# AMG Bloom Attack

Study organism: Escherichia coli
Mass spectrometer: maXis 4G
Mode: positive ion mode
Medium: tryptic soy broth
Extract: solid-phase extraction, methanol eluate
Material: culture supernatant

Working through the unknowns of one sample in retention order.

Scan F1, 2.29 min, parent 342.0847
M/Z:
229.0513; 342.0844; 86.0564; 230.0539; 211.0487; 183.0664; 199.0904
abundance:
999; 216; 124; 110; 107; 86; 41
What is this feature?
Ranked ion formulas (unconfirmed): C13H17N3O6P+, score 0.10.

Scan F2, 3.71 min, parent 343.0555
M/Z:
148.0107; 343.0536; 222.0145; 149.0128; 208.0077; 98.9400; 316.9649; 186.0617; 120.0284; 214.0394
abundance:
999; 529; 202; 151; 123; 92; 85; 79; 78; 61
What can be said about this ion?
Ranked ion formulas (unconfirmed): C17H12FN2O3S+, score 0.17.

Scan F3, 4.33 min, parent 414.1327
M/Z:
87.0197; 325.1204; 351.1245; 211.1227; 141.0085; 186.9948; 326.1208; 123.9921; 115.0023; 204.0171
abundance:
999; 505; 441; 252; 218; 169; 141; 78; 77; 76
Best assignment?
Ranked ion formulas (unconfirmed): C17H24N3O7S+, score 0.24. Small ions: 115.0023 C4H3O4+.

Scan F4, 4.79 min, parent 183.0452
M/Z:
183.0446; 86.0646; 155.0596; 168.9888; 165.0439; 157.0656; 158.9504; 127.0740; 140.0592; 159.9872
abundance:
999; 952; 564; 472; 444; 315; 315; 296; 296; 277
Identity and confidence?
Not annotated.

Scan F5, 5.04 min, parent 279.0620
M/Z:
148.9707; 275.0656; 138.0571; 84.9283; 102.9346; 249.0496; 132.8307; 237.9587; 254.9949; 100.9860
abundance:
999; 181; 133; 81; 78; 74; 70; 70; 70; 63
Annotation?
Ranked ion formulas (unconfirmed): C10H16O7P+, score 0.22.

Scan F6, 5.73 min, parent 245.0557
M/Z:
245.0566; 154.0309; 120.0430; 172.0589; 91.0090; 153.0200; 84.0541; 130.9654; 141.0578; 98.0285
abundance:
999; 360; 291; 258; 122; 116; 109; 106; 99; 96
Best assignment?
Small ions: 84.0541 C3H6N3+.

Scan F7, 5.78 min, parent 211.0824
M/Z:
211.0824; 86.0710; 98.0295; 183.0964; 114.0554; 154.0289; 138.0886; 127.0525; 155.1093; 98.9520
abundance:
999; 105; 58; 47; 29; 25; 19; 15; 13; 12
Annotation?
Small ions: 114.0554 C5H8NO2+.

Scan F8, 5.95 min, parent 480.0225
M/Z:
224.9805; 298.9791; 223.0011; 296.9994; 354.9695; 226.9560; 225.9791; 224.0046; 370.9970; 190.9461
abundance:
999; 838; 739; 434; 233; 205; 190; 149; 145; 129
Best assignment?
Likely inorganic or metal-containing ion. (p = 0.80)

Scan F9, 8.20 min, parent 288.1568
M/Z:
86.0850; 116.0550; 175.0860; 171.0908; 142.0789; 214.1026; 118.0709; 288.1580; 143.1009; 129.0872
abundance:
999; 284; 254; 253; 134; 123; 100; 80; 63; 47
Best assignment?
No confident match or formula.

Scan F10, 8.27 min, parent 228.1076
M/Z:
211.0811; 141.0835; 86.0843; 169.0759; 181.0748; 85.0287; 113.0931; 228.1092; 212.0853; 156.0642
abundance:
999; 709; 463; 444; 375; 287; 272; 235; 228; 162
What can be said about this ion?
Neutral losses: NH3 to 211.0811. Small ions: 85.0287 C4H5O2+.

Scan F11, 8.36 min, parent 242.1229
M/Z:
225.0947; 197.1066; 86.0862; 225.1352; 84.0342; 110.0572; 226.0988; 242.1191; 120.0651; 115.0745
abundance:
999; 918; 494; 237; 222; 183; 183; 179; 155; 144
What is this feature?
Neutral losses: NH3 to 225.0947. Small ions: 120.0651 C4H10NO3+.

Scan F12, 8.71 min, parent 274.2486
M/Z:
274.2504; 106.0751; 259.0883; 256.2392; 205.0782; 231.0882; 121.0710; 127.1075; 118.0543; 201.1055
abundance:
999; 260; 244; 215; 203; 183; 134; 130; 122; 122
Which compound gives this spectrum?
Neutral losses: H2O to 256.2392.

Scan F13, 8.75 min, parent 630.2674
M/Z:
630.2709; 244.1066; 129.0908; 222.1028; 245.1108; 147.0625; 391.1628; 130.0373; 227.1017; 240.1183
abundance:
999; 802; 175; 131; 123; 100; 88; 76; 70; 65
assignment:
precursor; C13H14N3O2+; C7H13O2+; C14H12N3+; -; -; -; -; -; -
What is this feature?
Tentative composition C32H36N7O7+. (p = 0.58)

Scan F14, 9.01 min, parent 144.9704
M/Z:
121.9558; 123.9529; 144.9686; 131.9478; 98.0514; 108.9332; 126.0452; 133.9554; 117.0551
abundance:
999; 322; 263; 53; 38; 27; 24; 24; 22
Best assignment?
Likely inorganic or metal-containing ion. (p = 0.80)

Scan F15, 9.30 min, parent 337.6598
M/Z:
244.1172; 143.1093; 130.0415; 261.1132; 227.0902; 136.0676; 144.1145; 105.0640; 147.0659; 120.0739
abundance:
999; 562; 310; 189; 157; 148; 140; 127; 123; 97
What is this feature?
Small ions: 105.0640 C3H9N2O2+.

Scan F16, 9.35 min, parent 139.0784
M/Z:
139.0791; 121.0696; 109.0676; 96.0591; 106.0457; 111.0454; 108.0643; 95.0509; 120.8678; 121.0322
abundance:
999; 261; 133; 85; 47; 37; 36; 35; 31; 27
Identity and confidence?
Neutral losses: CH2O to 109.0676. Small ions: 111.0454 C6H7O2+.

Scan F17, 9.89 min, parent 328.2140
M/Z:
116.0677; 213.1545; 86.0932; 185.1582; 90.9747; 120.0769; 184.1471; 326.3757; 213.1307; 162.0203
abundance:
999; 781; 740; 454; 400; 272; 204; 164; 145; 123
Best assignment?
Not annotated.

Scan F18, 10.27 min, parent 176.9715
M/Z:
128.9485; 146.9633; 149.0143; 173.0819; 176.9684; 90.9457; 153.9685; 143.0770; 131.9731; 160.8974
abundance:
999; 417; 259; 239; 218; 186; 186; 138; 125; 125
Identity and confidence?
Tentative composition CH7O6P2+. Much of the strong signal is not assigned to this ion.

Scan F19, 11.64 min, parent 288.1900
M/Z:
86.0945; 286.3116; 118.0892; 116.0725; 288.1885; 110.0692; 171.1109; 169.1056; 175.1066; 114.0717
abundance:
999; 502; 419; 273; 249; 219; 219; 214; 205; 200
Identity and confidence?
Small ions: 86.0945 C5H12N+.
